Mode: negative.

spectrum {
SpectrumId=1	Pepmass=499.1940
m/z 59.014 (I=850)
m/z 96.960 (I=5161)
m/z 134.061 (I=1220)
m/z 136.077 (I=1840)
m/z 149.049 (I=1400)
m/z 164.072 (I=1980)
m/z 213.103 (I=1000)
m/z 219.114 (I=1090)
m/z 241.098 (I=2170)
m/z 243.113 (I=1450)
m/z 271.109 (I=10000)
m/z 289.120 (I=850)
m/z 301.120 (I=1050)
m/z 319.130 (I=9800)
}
Mass differences fit C6H12O6 to 319.130. Small ions: 136.077 C8H10NO-, 59.014 C2H3O2-. Tentative formulas, best first: C23H35N2O6S2- 0.19. Energy setting: 27.5.

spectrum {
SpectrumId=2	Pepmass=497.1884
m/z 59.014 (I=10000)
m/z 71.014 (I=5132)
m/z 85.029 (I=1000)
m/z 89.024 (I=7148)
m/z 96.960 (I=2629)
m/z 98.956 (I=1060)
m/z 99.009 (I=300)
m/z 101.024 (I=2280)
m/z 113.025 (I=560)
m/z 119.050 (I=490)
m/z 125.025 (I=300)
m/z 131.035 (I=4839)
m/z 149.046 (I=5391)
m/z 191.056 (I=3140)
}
Tentative formulas, best first: C20H33O14- 0.78; C21H29N4O10- 0.11; C21H37O9S2- 0.10. Assuming C20H33O14-: peaks explained: 191.056 C7H11O6-, 149.046 C5H9O5-, 131.035 C5H7O4-, 119.050 C8H7O-, 113.025 C5H5O3-, 101.024 C4H5O3-, 89.024 C3H5O3-, 85.029 C4H5O2-, 71.014 C3H3O2-, 59.014 C2H3O2-. Energy setting: 27.5.

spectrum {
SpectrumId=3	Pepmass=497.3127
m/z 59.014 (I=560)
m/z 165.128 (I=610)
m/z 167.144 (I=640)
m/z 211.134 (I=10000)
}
Best ion formula, uncertain: C27H45O8-. (p = 0.71). Energy setting: 27.5.
Peaks:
- 211.134 C12H19O3-
- 167.144 C11H19O-
- 165.128 C11H17O-
- 59.014 C2H3O2-

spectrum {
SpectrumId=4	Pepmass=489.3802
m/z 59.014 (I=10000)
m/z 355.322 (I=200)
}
Best ion formula, uncertain: C27H53O7-. (p = 0.78). Energy setting: 27.5.
Peaks:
- 59.014 C2H3O2-

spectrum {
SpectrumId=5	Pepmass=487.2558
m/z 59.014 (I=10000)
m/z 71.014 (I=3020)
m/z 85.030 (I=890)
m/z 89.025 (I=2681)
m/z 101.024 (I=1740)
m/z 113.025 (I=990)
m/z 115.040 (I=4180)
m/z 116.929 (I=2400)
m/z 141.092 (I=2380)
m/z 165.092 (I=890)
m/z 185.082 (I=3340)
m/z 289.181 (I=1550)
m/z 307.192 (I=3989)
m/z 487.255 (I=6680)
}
Mass differences fit C6H12O6 to 307.192. Tentative formulas, best first: C24H39O10- 0.59; C25H35N4O6- 0.17. Top candidate: [M-H]- of C24H40O10. Assuming C24H39O10-: peaks explained: 307.192 C18H27O4-, 289.181 C18H25O3-, 185.082 C9H13O4-, 165.092 C10H13O2-, 141.092 C8H13O2-, 115.040 C5H7O3-, 113.025 C5H5O3-, 101.024 C4H5O3-, 89.025 C3H5O3-, 85.030 C4H5O2-, 71.014 C3H3O2-, 59.014 C2H3O2-. Energy setting: 27.5.

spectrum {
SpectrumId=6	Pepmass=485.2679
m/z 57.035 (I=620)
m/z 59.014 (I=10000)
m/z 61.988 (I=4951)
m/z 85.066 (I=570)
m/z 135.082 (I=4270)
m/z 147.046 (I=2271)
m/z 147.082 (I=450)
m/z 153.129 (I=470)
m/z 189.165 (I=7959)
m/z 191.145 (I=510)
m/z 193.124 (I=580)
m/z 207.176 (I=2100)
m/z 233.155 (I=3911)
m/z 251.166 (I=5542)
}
Small ions: 135.082 C9H11O-, 85.066 C5H9O-, 59.014 C2H3O2-, 57.035 C3H5O-. Energy setting: 27.5.

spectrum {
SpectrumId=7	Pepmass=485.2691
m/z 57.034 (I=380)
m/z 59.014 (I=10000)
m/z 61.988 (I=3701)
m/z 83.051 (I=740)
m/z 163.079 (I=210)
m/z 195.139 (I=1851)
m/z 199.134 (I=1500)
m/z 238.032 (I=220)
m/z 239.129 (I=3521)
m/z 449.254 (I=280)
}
Tentative formulas, best first: C24H41N2O6S- 0.51. Assuming C24H41N2O6S-: fragment formulas: 239.129 C13H19O4-, 199.134 C11H19O3-, 195.139 C12H19O2-, 83.051 C5H7O-, 59.014 C2H3O2-. Energy setting: 27.5.

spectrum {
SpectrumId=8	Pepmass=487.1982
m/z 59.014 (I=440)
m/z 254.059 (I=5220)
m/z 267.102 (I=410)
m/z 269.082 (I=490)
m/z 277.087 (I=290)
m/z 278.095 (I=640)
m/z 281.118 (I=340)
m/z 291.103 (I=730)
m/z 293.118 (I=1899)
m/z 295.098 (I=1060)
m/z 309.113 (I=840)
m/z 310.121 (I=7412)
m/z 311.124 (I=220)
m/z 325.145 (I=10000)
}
Mass differences fit C6H10O5 to 325.145. Tentative formulas, best first: C27H27N4O5- 0.26. Energy setting: 27.5.

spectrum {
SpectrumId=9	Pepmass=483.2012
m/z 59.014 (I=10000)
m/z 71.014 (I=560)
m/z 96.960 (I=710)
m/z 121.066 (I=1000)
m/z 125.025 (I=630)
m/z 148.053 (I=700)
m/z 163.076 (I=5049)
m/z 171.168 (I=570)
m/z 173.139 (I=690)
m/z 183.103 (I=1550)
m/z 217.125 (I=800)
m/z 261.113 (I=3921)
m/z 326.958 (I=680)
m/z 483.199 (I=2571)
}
Small ions: 125.025 C6H5O3-, 121.066 C8H9O-, 71.014 C3H3O2-, 59.014 C2H3O2-. Tentative formulas, best first: C27H31O8- 0.36. Energy setting: 27.5.

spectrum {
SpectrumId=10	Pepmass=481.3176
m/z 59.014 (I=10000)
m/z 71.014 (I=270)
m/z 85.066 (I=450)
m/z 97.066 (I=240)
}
Best ion formula, uncertain: C27H45O7-. (p = 0.83). Energy setting: 27.5.
Peaks:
- 85.066 C5H9O-
- 59.014 C2H3O2-
Chance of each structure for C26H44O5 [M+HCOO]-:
- CCCCCCCCC=CCCCCCCCC=C1CC(CO)(COC(C)=O)OC1=O (0.14)
- none of these (0.86)

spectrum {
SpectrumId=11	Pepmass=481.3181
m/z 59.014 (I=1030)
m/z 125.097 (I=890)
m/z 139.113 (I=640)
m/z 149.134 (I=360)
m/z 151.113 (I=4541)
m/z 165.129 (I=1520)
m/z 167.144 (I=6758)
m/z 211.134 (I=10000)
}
Tentative formulas, best first: C27H45O7- 0.51; C28H41N4O3- 0.35. Assuming C27H45O7-: peaks explained: 211.134 C12H19O3-, 167.144 C11H19O-, 165.129 C11H17O-, 151.113 C10H15O-, 139.113 C9H15O-, 125.097 C8H13O-, 59.014 C2H3O2-. Energy setting: 27.5.

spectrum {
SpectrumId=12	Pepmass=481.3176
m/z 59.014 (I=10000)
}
Best ion formula, uncertain: C27H45O7-. (p = 0.52). Energy setting: 27.5.
Peaks:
- 59.014 C2H3O2-
Chance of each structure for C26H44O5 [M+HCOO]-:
- CCCCCCCCC=CCCCCCCCC=C1CC(CO)(COC(C)=O)OC1=O (0.48)
- none of these (0.52)

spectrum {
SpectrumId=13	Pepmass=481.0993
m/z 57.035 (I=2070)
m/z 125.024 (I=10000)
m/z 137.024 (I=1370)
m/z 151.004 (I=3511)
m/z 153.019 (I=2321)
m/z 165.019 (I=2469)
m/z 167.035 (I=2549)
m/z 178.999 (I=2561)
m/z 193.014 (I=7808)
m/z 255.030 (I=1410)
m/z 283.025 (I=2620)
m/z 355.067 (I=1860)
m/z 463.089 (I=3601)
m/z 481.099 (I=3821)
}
Tentatively O=C1c2c(O)cc(O)cc2OC(c2cc(O)c(OC3OC(CO)C(O)C(O)C3O)c(O)c2)C1O or a related isomer (C21H22O13, [M-H]-). Class: Flavonoids. (p = 0.51). Energy setting: 27.5.
Peaks:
- 481.099 C21H21O13- (precursor)
- 463.089 C21H19O12-
- 355.067 C15H15O10-
- 193.014 C9H5O5-
- 167.035 C8H7O4-
- 165.019 C8H5O4-
- 153.019 C7H5O4-
- 137.024 C7H5O3-
- 125.024 C6H5O3-
- 57.035 C3H5O-

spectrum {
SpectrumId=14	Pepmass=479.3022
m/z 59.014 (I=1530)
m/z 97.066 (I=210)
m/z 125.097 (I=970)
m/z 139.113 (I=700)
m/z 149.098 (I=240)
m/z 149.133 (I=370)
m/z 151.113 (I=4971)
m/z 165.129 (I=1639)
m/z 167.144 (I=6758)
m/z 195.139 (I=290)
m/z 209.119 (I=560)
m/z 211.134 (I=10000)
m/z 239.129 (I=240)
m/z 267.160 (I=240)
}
Tentative formulas, best first: C27H43O7- 0.74. Top candidate: [M-H]- of C27H44O7. Assuming C27H43O7-: fragments: 211.134 C12H19O3-, 209.119 C12H17O3-, 167.144 C11H19O-, 165.129 C11H17O-, 151.113 C10H15O-, 139.113 C9H15O-, 125.097 C8H13O-, 59.014 C2H3O2-. Energy setting: 27.5.

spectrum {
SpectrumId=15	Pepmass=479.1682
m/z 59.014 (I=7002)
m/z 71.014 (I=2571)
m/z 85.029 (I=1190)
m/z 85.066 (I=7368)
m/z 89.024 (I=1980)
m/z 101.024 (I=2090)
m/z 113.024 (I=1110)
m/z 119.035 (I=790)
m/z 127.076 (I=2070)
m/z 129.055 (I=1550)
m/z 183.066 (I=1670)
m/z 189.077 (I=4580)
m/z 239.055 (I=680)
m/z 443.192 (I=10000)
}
Ion C21H32ClO10-, likely [M+Cl]- of C21H32O10; structure open. (p = 0.76). Energy setting: 27.5.
Peaks:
- 443.192 C21H31O10-
- 189.077 C8H13O5-
- 183.066 C9H11O4-
- 129.055 C6H9O3-
- 127.076 C7H11O2-
- 119.035 C4H7O4-
- 113.024 C5H5O3-
- 101.024 C4H5O3-
- 89.024 C3H5O3-
- 85.066 C5H9O-
- 85.029 C4H5O2-
- 71.014 C3H3O2-
- 59.014 C2H3O2-
Chance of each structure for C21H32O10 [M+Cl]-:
- dihydrophaseic acid 4-O-glucoside, CC(C=CC1(O)C2(C)COC1(C)CC(OC1OC(CO)C(O)C(O)C1O)C2)=CC(=O)O (0.21)
- CC(COC1OC(CO)C(O)C(O)C1O)=C1CCC23COC(C2)C(O)(C(=O)O)CCC13 (0.08)
- none of these (0.71)

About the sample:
Species named by the depositors: Illicium henryi
Acquired on: Q Exactive
Project: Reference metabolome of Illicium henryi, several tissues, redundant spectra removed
